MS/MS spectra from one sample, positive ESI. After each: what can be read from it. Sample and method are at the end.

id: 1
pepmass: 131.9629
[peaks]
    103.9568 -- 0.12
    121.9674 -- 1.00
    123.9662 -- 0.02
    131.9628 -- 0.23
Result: Reads as inorganic or metal-containing ion. It comes off at 11.6 min.

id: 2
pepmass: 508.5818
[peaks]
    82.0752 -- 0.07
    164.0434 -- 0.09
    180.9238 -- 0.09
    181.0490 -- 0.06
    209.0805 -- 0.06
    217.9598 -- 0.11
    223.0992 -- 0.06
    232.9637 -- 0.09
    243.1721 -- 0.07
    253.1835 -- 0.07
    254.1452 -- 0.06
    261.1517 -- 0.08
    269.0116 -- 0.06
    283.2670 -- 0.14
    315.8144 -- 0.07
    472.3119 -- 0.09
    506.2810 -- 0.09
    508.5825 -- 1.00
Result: Best ion formula, uncertain: C35H74N+. It comes off at 11.4 min.

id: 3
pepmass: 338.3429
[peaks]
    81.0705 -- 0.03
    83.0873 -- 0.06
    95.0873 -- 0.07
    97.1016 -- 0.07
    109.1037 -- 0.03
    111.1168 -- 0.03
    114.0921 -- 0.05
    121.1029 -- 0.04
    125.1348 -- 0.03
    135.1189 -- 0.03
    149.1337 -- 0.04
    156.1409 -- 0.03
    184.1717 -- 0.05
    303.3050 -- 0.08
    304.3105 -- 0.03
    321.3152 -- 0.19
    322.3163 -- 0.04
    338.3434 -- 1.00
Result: The ion is C22H44NO+. A better scan would help confirm this. It comes off at 11.5 min.

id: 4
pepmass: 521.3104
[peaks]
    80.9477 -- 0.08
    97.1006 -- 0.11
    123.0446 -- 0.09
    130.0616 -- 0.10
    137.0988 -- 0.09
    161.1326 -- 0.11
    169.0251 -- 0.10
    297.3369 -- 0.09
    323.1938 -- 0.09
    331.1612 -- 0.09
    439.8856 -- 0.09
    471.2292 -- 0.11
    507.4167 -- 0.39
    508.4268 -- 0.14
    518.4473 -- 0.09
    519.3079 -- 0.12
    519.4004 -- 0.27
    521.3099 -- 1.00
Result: Unassigned. It comes off at 11.8 min.

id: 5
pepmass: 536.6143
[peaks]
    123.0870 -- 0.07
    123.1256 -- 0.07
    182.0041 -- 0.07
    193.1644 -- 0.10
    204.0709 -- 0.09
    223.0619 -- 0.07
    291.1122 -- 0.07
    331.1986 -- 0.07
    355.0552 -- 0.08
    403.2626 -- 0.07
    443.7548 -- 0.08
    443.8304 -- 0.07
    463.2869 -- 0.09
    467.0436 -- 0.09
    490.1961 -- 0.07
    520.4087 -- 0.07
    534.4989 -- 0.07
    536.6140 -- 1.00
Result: Best ion formula, uncertain: C37H78N+. A better scan would help confirm this. It comes off at 11.3 min.

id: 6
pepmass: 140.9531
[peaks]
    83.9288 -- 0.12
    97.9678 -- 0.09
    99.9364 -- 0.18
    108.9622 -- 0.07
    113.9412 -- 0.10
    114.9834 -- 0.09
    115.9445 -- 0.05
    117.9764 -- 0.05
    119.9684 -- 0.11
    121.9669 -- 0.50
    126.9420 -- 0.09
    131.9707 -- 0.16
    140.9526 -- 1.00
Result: Reads as inorganic or metal-containing ion. It comes off at 11.2 min.

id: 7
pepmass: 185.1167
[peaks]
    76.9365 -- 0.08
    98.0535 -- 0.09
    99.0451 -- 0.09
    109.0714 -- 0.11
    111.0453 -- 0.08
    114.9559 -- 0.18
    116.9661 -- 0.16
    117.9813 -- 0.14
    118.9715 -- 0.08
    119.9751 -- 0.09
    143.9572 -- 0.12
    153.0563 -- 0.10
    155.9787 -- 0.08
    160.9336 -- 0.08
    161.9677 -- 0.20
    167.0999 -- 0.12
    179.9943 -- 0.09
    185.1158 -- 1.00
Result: Unassigned. It comes off at 11.7 min.

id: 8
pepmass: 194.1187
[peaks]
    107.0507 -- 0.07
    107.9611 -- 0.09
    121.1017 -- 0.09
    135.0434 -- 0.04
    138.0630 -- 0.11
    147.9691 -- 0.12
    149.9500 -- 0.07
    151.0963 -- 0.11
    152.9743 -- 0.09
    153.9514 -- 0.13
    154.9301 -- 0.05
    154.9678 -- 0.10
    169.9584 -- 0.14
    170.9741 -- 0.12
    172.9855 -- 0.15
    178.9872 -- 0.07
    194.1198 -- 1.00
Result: No annotation. It comes off at 11.4 min.

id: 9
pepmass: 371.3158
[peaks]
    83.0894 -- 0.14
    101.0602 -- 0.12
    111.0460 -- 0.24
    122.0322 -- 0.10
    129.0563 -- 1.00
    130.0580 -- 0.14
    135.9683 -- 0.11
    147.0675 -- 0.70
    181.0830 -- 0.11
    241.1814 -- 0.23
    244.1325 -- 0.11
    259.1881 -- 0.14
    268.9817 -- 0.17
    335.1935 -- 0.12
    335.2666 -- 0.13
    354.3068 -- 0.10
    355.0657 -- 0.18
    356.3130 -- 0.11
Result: Best ion formula, uncertain: C22H43O4+. Much of the strong signal is not assigned to this ion. It comes off at 11.3 min.

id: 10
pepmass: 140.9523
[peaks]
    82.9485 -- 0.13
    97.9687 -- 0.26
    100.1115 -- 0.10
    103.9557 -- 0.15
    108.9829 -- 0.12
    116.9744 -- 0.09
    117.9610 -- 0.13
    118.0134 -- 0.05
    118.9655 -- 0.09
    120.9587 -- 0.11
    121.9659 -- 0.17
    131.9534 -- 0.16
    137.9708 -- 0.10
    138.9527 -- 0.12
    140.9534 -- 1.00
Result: Reads as inorganic or metal-containing ion. It comes off at 11.3 min.

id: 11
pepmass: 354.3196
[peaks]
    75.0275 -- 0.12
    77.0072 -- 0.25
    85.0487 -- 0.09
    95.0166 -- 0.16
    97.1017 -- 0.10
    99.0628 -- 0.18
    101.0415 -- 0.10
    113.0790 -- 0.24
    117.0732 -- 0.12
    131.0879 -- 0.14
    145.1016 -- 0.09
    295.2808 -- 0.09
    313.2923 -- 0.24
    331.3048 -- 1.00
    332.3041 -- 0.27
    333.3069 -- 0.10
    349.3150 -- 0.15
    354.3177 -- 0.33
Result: No annotation. It comes off at 11.5 min.

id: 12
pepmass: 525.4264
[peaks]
    80.9498 -- 0.06
    151.9894 -- 0.04
    171.0417 -- 0.06 C6H7N2O4+
    177.0908 -- 0.04
    184.0518 -- 0.08
    185.0196 -- 0.05
    231.0497 -- 0.04
    271.1320 -- 0.08 C12H19N2O5+
    272.1267 -- 0.05
    440.3192 -- 0.05
    507.3692 -- 0.08
    507.4182 -- 0.65 C30H55N2O4+ loss of H2O
    508.4183 -- 0.31
    509.3987 -- 0.17 C29H53N2O5+ loss of CH4
    510.4152 -- 0.07
    522.3147 -- 0.07
    522.5965 -- 0.10
    525.4277 -- 1.00 C30H57N2O5+ (precursor)
Result: Best ion formula, uncertain: C30H57N2O5+. It comes off at 11.3 min.

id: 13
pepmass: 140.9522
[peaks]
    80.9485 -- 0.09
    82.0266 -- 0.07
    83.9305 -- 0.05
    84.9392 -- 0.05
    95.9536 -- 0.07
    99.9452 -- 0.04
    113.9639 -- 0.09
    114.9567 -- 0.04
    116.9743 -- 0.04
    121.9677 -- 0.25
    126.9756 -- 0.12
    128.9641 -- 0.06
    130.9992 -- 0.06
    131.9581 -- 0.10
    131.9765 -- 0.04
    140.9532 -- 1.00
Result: Reads as inorganic or metal-containing ion. It comes off at 11.2 min.

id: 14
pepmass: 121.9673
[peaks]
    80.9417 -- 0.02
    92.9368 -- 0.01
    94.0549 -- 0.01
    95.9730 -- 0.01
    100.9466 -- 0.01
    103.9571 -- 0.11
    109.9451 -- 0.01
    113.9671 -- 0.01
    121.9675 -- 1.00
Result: Reads as inorganic or metal-containing ion. It comes off at 11.3 min.

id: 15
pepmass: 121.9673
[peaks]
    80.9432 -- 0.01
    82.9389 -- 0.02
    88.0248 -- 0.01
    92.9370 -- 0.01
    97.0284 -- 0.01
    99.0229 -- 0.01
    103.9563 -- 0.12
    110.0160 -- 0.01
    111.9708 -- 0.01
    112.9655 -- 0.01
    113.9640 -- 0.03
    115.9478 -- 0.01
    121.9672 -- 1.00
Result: Reads as inorganic or metal-containing ion. It comes off at 11.2 min.

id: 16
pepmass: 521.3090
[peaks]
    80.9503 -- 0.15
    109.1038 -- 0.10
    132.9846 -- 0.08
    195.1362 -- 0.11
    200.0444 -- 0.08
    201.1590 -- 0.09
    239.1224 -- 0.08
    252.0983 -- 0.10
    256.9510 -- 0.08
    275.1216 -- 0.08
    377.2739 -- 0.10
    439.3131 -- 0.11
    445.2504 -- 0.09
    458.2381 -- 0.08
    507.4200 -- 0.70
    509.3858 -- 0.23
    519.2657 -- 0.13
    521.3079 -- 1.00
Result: No confident match or formula. It comes off at 11.5 min.

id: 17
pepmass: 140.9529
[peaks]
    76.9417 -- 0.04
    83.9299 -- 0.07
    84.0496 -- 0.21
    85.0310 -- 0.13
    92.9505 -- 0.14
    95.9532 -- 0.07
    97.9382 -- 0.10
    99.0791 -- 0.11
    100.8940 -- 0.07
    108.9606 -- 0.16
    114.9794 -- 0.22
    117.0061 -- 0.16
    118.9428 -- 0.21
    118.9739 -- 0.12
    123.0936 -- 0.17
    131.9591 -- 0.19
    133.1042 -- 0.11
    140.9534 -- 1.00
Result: Reads as inorganic or metal-containing ion. It comes off at 11.2 min.

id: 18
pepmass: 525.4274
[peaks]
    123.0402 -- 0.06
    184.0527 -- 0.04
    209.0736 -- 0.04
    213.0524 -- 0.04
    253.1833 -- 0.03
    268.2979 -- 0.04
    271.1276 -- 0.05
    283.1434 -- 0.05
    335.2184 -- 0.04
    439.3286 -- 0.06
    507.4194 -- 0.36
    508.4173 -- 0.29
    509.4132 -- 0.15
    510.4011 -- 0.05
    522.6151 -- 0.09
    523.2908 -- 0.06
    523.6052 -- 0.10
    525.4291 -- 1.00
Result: Best ion formula, uncertain: C30H57N2O5+. A better scan would help confirm this. It comes off at 11.3 min.

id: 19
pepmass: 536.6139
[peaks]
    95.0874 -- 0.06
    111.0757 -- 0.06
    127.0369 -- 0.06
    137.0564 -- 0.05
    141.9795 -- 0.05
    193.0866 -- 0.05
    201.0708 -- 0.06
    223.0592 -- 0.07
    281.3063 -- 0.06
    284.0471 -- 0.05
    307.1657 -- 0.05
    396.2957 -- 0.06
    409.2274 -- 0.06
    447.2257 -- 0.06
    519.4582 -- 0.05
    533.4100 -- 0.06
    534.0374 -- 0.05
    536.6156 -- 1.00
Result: Best ion formula, uncertain: C37H78N+. A better scan would help confirm this. It comes off at 11.5 min.

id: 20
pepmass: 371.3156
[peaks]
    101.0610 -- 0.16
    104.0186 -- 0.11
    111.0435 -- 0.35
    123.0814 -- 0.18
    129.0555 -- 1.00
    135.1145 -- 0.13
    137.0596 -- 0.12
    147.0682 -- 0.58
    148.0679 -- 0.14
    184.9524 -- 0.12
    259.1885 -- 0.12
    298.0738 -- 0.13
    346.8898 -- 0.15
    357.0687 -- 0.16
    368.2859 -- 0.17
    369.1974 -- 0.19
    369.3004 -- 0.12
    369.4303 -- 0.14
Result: The ion is C22H43O4+. Much of the strong signal is not assigned to this ion. It comes off at 11.2 min.

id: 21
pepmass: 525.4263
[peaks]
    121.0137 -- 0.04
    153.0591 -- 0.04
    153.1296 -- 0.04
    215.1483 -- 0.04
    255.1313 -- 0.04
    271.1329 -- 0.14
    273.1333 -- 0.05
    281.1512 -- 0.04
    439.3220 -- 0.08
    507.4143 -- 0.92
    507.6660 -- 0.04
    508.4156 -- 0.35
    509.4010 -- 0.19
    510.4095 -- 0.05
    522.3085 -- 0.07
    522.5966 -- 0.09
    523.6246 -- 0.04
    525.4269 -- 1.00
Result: Best ion formula, uncertain: C30H57N2O5+. A better scan would help confirm this. It comes off at 11.3 min.

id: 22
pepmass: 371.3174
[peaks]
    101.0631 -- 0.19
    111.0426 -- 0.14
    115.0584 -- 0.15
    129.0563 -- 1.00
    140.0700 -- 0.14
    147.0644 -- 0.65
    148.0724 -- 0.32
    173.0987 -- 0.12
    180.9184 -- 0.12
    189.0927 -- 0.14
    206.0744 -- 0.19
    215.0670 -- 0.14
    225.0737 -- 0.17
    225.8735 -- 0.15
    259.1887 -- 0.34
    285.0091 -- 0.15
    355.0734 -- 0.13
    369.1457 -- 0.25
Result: The ion is C22H43O4+. A better scan would help confirm this. It comes off at 11.2 min.

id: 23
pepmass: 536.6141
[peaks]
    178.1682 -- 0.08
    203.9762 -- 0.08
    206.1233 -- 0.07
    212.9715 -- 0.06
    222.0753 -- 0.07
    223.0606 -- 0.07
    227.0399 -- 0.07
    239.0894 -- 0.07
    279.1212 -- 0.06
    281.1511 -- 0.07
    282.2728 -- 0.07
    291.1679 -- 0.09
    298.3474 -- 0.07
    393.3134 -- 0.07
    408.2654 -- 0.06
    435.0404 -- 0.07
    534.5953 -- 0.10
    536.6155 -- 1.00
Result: Best ion formula, uncertain: C37H78N+. It comes off at 11.6 min.

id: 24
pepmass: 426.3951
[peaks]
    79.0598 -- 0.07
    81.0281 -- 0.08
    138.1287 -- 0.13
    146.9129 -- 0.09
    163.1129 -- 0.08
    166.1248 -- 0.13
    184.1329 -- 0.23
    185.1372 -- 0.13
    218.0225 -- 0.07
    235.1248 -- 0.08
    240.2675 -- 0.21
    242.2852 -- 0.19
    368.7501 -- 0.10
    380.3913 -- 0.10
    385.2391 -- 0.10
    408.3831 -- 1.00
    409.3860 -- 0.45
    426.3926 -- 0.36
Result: Best ion formula, uncertain: C26H52NO3+. It comes off at 11.2 min.

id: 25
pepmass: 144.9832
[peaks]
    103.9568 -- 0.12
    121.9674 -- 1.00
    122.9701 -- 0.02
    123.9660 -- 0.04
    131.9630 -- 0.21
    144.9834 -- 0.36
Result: Probably not a sample metabolite as such: chromium adduct ion, CrC2H7NO3+. A better scan would help confirm this. It comes off at 11.4 min.

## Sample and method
Mass spectrometer: maXis 4G
Study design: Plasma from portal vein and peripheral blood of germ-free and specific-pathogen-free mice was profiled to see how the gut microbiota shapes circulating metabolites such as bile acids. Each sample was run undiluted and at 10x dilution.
Run details: run type: blank
Title: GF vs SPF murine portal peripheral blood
